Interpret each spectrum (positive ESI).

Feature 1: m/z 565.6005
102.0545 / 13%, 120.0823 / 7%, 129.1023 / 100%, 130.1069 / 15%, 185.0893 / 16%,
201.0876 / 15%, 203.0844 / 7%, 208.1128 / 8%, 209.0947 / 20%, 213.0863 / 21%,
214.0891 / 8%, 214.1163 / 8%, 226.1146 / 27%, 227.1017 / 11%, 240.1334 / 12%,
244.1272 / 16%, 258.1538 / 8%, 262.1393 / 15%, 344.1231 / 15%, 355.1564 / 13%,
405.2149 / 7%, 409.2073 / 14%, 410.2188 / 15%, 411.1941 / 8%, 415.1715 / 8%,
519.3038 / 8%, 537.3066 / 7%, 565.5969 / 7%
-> Low-mass fragments fit 120.0823 C8H10N+, 102.0545 C4H8NO2+. tR 237 s.

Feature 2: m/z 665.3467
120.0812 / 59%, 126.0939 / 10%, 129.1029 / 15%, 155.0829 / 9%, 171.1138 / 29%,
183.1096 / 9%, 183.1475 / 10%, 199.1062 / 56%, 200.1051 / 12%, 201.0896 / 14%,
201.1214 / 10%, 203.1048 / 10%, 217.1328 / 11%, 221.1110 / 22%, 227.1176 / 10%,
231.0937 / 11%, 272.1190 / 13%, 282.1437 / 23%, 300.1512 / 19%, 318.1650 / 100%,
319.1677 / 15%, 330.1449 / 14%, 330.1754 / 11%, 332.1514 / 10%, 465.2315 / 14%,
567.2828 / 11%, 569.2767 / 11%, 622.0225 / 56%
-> Ion C31H49N6O10+, likely [M+H]+ of C31H48N6O10; structure open. A better scan would help confirm this. Confidence 0.85. tR 241 s.
Peaks:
  569.2767 C28H37N6O7+
  318.1650 C8H24N5O8+
  272.1190 C18H14N3+
  201.0896 C9H9N6+
  199.1062 C4H15N4O5+
  183.1096 C4H15N4O4+
  171.1138 C8H15N2O2+
  155.0829 C7H11N2O2+
  129.1029 C6H13N2O+
  120.0812 C8H10N+

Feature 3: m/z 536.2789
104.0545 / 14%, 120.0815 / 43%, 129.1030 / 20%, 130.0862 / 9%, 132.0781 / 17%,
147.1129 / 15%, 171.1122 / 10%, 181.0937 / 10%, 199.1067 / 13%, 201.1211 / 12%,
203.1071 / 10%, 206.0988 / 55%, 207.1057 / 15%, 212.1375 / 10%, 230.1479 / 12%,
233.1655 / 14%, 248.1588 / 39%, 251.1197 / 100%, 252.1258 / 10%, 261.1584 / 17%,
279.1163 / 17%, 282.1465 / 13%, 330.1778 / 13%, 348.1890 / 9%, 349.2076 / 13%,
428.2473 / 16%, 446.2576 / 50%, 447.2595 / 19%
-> Low-mass fragments fit 147.1129 C6H15N2O2+, 120.0815 C8H10N+. Often a marker: 120.0815 (phenylalanine immonium); isomers are possible. tR 281 s.

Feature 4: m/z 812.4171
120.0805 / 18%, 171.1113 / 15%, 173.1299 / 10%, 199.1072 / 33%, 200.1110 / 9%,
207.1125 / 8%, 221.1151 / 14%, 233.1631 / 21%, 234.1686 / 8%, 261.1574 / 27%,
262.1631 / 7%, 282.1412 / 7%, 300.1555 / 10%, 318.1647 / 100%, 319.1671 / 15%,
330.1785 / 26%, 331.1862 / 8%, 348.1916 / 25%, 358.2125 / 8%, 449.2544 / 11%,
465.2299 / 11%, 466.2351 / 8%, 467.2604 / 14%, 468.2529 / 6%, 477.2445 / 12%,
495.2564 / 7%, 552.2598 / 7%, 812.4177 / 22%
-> Ion formula probably C40H58N7O11+. Confidence 0.69. tR 283 s.
Peaks:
  812.4177 C40H58N7O11+ precursor
  318.1647 C8H24N5O8+
  282.1412 C8H20N5O6+
  261.1574 C10H21N4O4+
  233.1631 C9H21N4O3+
  173.1299 C8H17N2O2+
  120.0805 C8H10N+
Structure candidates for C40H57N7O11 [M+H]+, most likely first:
  CC(C)CC(NC(=O)C(N)Cc1ccccc1)C(=O)NC(CO)C(=O)NC(Cc1ccccc1)C(=O)N1CCCC1C(=O)NC(C(=O)NC(C(=O)O)C(C)O)C(C)O (in silico): 0.13
  none of these: 0.87

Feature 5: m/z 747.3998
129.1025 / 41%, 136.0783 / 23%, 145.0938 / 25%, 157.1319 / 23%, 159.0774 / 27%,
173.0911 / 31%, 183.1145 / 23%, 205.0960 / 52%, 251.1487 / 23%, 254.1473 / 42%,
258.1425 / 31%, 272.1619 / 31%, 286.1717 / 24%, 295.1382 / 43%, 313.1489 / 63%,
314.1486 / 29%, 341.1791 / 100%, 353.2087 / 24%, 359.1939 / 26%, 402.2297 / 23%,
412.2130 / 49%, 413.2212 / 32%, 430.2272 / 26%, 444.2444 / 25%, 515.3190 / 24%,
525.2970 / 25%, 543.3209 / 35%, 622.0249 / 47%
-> Ion C35H55N8O10+, likely [M+H]+ of C35H54N8O10; structure open. A better scan would help confirm this. Confidence 0.89. tR 288 s.
Peaks:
  258.1425 C6H20N5O6+
  254.1473 C7H20N5O5+
  183.1145 C9H15N2O2+
  159.0774 C6H11N2O3+
  129.1025 C6H13N2O+

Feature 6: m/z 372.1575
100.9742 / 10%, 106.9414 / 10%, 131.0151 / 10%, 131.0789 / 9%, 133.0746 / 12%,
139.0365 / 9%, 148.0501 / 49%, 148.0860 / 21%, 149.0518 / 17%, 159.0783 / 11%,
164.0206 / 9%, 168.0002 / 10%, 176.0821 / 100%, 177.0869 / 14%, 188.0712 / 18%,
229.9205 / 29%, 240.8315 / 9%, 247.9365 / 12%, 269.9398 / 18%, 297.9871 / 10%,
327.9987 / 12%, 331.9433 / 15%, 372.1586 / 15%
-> [M+H]+ of C19H22ClN5O; best candidate, uncertain: Trazodone, O=c1n(CCCN2CCN(c3cccc(Cl)c3)CC2)nc2ccccn12. Likely class: Diazinanes. Confidence 0.64. tR 289 s.
Peaks:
  372.1586 C19H23ClN5O+ precursor
  188.0712 C6H11ClN5+
  176.0821 C9H10N3O+
  148.0501 C7H6N3O+
Structure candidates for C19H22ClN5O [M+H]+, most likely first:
  Trazodone, O=c1n(CCCN2CCN(c3cccc(Cl)c3)CC2)nc2ccccn12: 0.64
  O=c1n(CCCN2CCN(c3ccc(Cl)cc3)CC2)nc2ccccn12: 0.07
  none of these: 0.29

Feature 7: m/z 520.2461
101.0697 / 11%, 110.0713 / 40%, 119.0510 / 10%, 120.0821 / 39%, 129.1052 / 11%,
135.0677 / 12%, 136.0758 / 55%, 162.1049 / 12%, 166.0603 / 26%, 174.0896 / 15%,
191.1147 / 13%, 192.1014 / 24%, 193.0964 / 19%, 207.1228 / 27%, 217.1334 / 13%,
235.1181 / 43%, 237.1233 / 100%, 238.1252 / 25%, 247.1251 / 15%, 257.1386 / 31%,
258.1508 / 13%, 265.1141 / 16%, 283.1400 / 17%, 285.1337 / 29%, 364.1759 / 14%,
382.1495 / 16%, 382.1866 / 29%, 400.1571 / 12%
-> Low-mass fragments fit 120.0821 C8H10N+. Often a marker: 120.0821 (phenylalanine immonium); isomers are possible. tR 305 s.

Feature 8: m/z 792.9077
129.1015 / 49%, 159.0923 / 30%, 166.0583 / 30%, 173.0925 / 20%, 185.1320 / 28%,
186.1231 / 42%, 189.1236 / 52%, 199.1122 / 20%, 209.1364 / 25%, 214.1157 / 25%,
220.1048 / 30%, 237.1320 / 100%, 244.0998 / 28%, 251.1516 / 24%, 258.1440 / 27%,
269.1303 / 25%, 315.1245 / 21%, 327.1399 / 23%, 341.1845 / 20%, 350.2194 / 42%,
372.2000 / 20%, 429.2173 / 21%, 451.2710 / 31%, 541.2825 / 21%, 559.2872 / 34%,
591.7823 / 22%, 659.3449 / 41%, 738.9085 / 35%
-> Low-mass fragments fit 159.0923 C10H11N2+. Often a marker: 159.0923 (tryptophan immonium); isomers are possible. tR 306 s.

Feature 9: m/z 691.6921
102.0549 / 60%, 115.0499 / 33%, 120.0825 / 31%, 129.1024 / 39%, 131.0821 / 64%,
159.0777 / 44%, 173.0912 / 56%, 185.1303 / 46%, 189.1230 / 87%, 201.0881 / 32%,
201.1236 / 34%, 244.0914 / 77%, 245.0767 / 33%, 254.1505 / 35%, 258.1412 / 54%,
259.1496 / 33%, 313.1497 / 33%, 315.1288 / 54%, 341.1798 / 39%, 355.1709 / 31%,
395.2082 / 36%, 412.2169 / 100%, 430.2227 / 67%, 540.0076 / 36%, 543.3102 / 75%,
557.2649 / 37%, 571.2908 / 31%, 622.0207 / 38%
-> Low-mass fragments fit 120.0825 C8H10N+, 115.0499 C4H7N2O2+, 102.0549 C4H8NO2+. Often a marker: 120.0825 (phenylalanine immonium); isomers are possible. tR 307 s.

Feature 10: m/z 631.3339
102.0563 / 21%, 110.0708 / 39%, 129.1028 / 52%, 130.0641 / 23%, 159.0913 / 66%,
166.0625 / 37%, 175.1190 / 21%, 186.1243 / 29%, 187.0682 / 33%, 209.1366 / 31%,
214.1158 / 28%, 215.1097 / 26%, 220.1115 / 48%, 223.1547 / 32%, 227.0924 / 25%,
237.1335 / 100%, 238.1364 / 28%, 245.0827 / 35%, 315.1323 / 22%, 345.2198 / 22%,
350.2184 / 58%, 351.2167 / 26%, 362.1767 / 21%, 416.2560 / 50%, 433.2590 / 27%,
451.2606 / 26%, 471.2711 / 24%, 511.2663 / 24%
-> Low-mass fragments fit 102.0563 C4H8NO2+. tR 311 s.

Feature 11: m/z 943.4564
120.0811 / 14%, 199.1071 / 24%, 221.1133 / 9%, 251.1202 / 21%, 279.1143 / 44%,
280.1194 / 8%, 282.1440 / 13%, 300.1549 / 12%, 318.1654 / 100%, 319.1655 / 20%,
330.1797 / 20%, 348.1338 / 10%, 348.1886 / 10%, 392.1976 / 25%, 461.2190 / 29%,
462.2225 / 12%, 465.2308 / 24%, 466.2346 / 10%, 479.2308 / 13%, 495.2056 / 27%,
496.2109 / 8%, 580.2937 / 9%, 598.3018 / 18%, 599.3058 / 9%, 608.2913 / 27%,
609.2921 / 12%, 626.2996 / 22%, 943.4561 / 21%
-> Ion formula probably C45H67N8O12S+. Confidence 0.62. tR 312 s.
Peaks:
  943.4561 C45H67N8O12S+ precursor
  120.0811 C8H10N+

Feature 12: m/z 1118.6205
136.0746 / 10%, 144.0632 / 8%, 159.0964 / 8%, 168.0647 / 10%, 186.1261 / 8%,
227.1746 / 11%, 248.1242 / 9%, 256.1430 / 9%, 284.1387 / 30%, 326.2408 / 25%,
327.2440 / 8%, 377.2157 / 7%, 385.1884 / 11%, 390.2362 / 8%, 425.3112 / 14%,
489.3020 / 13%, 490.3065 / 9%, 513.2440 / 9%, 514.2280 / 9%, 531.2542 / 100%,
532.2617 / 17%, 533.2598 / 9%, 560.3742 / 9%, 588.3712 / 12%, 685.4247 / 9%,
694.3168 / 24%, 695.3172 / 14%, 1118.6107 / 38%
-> Ion formula probably C56H84N11O13+. Confidence 0.53. tR 322 s.
Peaks:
  227.1746 C8H19N8+
Structure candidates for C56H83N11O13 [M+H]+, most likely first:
  CC(C)CC(N)C(=O)NC(CC(C)C)C(=O)NC(C(=O)NC(C(=O)NC(Cc1ccc(O)cc1)C(=O)N1CCCC1C(=O)NC(Cc1c[nH]c2ccccc12)C(=O)NC(C(=O)NC(CCC(N)=O)C(=O)O)C(C)O)C(C)C)C(C)C (in silico): 0.13
  none of these: 0.87

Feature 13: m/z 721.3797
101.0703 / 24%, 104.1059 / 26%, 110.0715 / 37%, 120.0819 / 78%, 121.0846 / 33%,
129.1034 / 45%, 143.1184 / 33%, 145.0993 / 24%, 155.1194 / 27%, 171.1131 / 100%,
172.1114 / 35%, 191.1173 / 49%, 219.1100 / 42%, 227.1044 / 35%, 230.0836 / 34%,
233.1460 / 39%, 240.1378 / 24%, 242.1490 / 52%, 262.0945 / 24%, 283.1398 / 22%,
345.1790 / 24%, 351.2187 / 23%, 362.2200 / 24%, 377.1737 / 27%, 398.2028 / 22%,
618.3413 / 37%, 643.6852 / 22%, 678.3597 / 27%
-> Low-mass fragments fit 155.1194 C8H15N2O+, 120.0819 C8H10N+, 101.0703 C4H9N2O+. Often a marker: 120.0819 (phenylalanine immonium); isomers are possible. tR 331 s.

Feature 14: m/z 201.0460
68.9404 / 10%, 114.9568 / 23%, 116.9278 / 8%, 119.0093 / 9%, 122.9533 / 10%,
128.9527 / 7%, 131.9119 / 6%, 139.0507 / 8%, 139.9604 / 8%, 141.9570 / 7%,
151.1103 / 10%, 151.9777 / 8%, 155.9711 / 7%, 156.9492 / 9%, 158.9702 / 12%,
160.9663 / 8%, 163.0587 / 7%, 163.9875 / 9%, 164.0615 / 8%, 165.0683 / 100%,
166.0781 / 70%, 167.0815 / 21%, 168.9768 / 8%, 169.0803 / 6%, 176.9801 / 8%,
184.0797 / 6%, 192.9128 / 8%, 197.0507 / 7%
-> Ion formula probably C13H10Cl+. tR 357 s.

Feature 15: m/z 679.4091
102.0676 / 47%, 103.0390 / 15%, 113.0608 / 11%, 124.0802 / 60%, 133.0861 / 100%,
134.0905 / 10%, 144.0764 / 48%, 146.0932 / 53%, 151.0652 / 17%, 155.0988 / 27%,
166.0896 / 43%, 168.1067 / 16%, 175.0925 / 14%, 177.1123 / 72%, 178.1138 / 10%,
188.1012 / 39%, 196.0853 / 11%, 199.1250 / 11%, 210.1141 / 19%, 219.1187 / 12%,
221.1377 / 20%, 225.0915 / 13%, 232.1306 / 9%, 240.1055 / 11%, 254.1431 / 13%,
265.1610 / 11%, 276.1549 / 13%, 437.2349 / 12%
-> Ion formula probably C30H63O16+. The call may need more than this one scan. tR 379 s.

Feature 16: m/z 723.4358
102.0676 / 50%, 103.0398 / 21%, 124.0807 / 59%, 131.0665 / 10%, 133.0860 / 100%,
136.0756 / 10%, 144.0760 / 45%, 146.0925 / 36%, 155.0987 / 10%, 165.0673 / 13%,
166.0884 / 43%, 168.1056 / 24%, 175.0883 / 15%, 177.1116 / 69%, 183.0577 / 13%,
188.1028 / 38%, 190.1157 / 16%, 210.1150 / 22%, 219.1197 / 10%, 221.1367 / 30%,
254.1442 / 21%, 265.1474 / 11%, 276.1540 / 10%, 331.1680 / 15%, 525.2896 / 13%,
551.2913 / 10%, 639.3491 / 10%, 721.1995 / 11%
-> Low-mass fragments fit 166.0884 C9H12NO2+, 146.0925 C5H12N3O2+, 103.0398 C4H7O3+. tR 383 s.

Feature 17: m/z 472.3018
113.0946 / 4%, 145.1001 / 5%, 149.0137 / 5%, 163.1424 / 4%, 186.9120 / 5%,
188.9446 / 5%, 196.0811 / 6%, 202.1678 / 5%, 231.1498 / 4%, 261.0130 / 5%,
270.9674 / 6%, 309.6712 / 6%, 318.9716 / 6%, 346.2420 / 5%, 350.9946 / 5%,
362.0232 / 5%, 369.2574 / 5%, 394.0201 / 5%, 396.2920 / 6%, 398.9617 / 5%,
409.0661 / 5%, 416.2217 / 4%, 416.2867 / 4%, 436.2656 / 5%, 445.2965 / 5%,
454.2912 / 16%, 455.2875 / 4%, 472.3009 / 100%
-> Losses from the precursor: HCN to 445.2965. tR 419 s.

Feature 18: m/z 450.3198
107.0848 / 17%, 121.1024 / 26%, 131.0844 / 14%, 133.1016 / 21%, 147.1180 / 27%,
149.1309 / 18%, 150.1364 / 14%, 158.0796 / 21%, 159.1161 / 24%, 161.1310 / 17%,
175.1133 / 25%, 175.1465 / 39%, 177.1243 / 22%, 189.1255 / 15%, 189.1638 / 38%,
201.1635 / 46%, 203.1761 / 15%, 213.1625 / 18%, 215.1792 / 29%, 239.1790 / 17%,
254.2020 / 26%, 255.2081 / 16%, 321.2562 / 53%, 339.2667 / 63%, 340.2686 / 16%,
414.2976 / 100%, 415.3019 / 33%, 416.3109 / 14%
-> Ion formula C26H44NO5+; adduct and structure open. A better scan would help confirm this. tR 420 s.

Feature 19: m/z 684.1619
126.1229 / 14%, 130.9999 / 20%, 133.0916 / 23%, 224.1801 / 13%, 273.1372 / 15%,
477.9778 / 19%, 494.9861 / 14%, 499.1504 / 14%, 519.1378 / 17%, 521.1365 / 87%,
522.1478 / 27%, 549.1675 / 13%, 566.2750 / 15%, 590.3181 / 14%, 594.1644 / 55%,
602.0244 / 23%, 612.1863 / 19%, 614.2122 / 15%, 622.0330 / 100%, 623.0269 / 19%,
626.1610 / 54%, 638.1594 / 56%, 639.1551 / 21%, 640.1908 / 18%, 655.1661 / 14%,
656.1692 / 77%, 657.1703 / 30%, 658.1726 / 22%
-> Losses from the precursor: CO to 656.1692, CH2O2 to 638.1594. tR 433 s.

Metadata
Species: Homo sapiens
MS platform: maXis
Study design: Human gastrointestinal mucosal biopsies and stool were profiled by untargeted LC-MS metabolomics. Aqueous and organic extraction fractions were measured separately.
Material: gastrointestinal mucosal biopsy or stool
Method: aqueous extract, maXis
Title: Human dataset
